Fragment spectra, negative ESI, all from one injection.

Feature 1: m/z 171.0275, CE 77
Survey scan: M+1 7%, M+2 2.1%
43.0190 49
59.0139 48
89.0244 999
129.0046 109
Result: Likely formula C4H8O3 ([M-H+HCOONa]-, ion C5H8NaO5-). Another ion of the same compound would help confirm this. tR 4.6 min.

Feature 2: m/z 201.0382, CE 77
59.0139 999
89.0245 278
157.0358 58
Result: Likely formula C6H12O6 ([M+Na-2H]-, ion C6H10NaO6-). Another ion of the same compound would help confirm this. The spectrum may be mixed. tR 4.6 min.

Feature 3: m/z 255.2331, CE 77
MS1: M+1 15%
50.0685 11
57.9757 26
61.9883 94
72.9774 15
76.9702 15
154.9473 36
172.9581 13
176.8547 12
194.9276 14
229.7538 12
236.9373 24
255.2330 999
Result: Composition C16H31O2-; not identified further. tR 4.6 min.

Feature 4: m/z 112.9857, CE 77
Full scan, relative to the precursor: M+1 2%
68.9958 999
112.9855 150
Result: Mass differences fit CO2 to 68.9958. [M-H]- of C2HF3O2, probably Trifluoroacetic acid, O=C(O)C(F)(F)F. This scan alone may not settle the call. tR 4.6 min.
Candidates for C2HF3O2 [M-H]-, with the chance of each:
  Trifluoroacetic acid, O=C(O)C(F)(F)F (78%)
  none of these (22%)

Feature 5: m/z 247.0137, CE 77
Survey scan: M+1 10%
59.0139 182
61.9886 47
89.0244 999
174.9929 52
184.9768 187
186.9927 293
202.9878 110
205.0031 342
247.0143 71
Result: Mass differences fit C2H2O to 205.0031, C2H4O2 to 186.9927. Fragments with one fitting formula: 89.0244 C3H5O3-, 59.0139 C2H3O2-. Ranked ion formulas (unconfirmed): C5H13O7P2- (score 0.52, explains 69%). If right, neutral C5H14O7P2, [M-H]-. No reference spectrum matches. tR 4.6 min.

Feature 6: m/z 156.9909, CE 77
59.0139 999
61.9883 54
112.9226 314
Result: Mass differences fit H3PO4 to 59.0139. Fragments with one fitting formula: 59.0139 C2H3O2-. Formula: undetermined. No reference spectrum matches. The spectrum may be mixed. tR 4.6 min.

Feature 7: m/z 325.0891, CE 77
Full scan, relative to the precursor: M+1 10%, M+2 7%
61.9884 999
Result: Ranked ion formulas (unconfirmed): C10H17N2O10- (score 0.74, explains 53%). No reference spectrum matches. tR 4.6 min.

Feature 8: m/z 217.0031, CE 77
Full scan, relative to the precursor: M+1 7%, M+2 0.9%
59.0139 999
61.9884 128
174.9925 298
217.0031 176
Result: Mass differences fit C2H2O to 174.9925. Fragments with one fitting formula: 59.0139 C2H3O2-. Formula: undetermined. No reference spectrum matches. tR 4.6 min.

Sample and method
Organism or sample type: Mus musculus
Acquired on: Thermo orbitrap exploris 240
This injection: material: differentiated brown adipocytes; genotype: control (empty vector); treatment: 13C-labelled BCAA (Leu, Ile, Val) tracer; time: 6 h; Cell; chromatography: HILIC; ACQUITY UPLC BEH Amide (100 × 2.1mm, 1.7um)
Dataset: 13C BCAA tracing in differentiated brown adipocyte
